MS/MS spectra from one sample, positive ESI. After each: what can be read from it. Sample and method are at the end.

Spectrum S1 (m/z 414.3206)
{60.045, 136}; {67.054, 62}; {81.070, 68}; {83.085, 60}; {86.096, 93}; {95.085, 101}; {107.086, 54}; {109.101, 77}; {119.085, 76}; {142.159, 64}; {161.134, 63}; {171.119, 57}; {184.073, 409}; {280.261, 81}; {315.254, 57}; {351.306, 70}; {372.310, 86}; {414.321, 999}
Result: Mass differences fit C2H2O to 372.310. By mass alone: 142.159 C9H20N+, 119.085 C9H11+, 109.101 C8H13+, 107.086 C8H11+, 95.085 C7H11+, 86.096 C5H12N+, 83.085 C6H11+, 81.070 C6H9+, 67.054 C5H7+, 60.045 C2H6NO+. Eluted at 6.7 min.

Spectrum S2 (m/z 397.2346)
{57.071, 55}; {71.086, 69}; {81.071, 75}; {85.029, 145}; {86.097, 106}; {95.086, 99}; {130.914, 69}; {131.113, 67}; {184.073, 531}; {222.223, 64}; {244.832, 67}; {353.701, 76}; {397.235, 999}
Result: By mass alone: 95.086 C7H11+, 86.097 C5H12N+, 85.029 C4H5O2+, 71.086 C5H11+. Eluted at 6.7 min.

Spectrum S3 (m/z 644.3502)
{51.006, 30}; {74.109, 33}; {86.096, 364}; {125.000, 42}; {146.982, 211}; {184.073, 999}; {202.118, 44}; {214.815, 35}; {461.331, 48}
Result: Ion formula probably C30H56NNaO10P+. A better scan would help confirm this. Eluted at 6.8 min.
Assigned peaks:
146.982 = C2H5NaO4P+
86.096 = C5H12N+

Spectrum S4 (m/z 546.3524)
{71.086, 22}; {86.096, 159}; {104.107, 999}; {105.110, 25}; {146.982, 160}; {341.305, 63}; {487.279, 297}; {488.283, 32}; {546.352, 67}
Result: Ion C26H54NNaO7P+, likely [M+Na]+ of C26H54NO7P; structure open. Class: Glycerophospholipids. Eluted at 6.8 min.
Assigned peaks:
546.352 = C26H54NNaO7P+ precursor
487.279 = C23H45NaO7P+ loss of C3H9N
341.305 = C21H41O3+
146.982 = C2H5NaO4P+
104.107 = C5H14NO+
86.096 = C5H12N+

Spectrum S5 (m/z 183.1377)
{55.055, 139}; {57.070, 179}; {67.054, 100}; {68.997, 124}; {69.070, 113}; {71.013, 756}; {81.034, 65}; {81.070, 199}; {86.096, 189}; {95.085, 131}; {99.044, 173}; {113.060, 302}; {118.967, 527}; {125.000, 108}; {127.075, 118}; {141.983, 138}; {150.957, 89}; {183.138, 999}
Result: Mass differences fit C4H8 to 127.075. By mass alone: 127.075 C7H11O2+, 113.060 C6H9O2+, 99.044 C5H7O2+, 95.085 C7H11+, 81.070 C6H9+, 81.034 C5H5O+, 71.013 C3H3O2+, 69.070 C5H9+, 67.054 C5H7+, 57.070 C4H9+, 55.055 C4H7+. Eluted at 6.8 min.

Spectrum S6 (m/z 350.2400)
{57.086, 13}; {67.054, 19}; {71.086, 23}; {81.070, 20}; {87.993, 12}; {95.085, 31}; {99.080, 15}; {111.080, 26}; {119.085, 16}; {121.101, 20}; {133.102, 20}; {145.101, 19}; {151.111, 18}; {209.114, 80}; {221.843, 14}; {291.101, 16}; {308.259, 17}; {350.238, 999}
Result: By mass alone: 145.101 C11H13+, 121.101 C9H13+, 119.085 C9H11+, 111.080 C7H11O+, 99.080 C6H11O+, 95.085 C7H11+, 81.070 C6H9+, 71.086 C5H11+, 67.054 C5H7+. Eluted at 6.9 min.

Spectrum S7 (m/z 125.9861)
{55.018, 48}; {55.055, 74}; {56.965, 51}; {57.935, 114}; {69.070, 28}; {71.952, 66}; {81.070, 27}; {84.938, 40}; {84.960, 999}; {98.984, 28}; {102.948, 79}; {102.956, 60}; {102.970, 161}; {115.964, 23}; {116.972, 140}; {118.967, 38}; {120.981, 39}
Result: Likely inorganic or metal-containing ion. Eluted at 6.9 min.

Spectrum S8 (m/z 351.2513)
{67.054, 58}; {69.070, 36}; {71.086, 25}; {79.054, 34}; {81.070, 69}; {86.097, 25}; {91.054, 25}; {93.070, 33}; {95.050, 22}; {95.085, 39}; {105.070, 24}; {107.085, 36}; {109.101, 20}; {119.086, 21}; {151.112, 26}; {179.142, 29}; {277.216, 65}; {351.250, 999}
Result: By mass alone: 151.112 C10H15O+, 119.086 C9H11+, 109.101 C8H13+, 107.085 C8H11+, 105.070 C8H9+, 95.085 C7H11+, 93.070 C7H9+, 91.054 C7H7+, 86.097 C5H12N+, 81.070 C6H9+, 79.054 C6H7+, 71.086 C5H11+, 69.070 C5H9+, 67.054 C5H7+. Commonly read as 91.054 (benzyl or tropylium), 86.097 (leucine or isoleucine immonium), though other structures fit. Eluted at 6.8 min.

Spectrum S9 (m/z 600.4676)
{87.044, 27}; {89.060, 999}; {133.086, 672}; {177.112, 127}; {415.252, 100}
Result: Likely Polidocanol, CCCCCCCCCCCCOCCOCCOCCOCCOCCOCCOCCOCCOCCO or a close isomer (C30H62O10, [M+NH4]+). Class: Organooxygen compounds. Eluted at 6.9 min.
Assigned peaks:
177.112 = C8H17O4+
133.086 = C6H13O3+
89.060 = C4H9O2+
Structure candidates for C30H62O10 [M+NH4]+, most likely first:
Polidocanol, CCCCCCCCCCCCOCCOCCOCCOCCOCCOCCOCCOCCOCCO (0.86)
none of these (0.14)

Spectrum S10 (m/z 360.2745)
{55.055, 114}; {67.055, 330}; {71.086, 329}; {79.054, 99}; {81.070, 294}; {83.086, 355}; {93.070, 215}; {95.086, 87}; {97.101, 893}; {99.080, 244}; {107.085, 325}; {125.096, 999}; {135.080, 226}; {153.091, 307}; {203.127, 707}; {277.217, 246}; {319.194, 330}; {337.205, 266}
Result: Ion C19H38NO5+, likely [M+NH4]+ of C19H34O5; structure open. Eluted at 6.7 min.
Assigned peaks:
277.217 = C18H29O2+ loss of CH9NO3
203.127 = C10H19O4+
153.091 = C9H13O2+
135.080 = C9H11O+
125.096 = C8H13O+
107.085 = C8H11+
99.080 = C6H11O+
97.101 = C7H13+
95.086 = C7H11+
93.070 = C7H9+
83.086 = C6H11+
81.070 = C6H9+
79.054 = C6H7+
71.086 = C5H11+
67.055 = C5H7+
55.055 = C4H7+
Structure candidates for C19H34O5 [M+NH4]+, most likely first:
10-nonanoyloxy-10-oxodecanoic acid, CCCCCCCCC(=O)OC(=O)CCCCCCCCC(=O)O (0.08)
9-decanoyloxy-9-oxononanoic acid, CCCCCCCCCC(=O)OC(=O)CCCCCCCC(=O)O (0.04)
none of these (0.88)

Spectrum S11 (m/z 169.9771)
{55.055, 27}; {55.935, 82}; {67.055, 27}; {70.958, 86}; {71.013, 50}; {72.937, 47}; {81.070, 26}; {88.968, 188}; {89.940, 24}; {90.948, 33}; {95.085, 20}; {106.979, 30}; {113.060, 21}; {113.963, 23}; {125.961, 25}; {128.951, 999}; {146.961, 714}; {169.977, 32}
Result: Likely inorganic or metal-containing ion. Eluted at 6.8 min.

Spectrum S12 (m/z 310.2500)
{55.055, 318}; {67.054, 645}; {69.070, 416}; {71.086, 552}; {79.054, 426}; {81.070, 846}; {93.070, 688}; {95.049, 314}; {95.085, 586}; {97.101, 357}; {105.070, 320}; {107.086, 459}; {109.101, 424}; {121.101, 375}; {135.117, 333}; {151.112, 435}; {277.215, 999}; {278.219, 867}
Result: By mass alone: 151.112 C10H15O+, 135.117 C10H15+, 121.101 C9H13+, 109.101 C8H13+, 107.086 C8H11+, 105.070 C8H9+, 97.101 C7H13+, 95.085 C7H11+, 95.049 C6H7O+, 93.070 C7H9+, 81.070 C6H9+, 79.054 C6H7+, 71.086 C5H11+, 69.070 C5H9+, 67.054 C5H7+, 55.055 C4H7+. Eluted at 6.8 min.

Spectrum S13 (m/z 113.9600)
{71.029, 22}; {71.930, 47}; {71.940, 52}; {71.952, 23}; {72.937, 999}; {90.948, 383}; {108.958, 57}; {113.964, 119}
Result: Likely inorganic or metal-containing ion. Eluted at 6.8 min.

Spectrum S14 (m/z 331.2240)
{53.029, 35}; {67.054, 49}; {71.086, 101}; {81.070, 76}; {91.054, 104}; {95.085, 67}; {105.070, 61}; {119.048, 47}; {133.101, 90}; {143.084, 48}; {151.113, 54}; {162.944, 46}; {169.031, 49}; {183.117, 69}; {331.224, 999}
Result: A weak lead: FA 18:3;O methyl ester, C19H32O3, [M+Na]+. Another ion of the same compound would help confirm this. Eluted at 6.9 min.
Assigned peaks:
331.224 = C19H32NaO3+ precursor
133.101 = C10H13+
119.048 = C8H7O+
105.070 = C8H9+
95.085 = C7H11+
91.054 = C7H7+
81.070 = C6H9+
71.086 = C5H11+
67.054 = C5H7+

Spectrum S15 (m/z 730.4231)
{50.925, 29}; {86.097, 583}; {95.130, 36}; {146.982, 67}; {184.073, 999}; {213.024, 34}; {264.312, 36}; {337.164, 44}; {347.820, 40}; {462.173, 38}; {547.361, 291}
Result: Ion formula probably C35H66NNaO11P+. Class: Glycerophospholipids. Eluted at 6.7 min.
Assigned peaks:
337.164 = C18H25O6+
146.982 = C2H5NaO4P+
86.097 = C5H12N+

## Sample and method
Organism or sample type: Mus musculus
Mass spectrometer: Q Exactive
Method: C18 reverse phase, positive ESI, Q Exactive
Sex: female
Extract: methanol-water (1:1)
Material: kidney
Title: ABX 3D Mouse Plates 17-21
Accession: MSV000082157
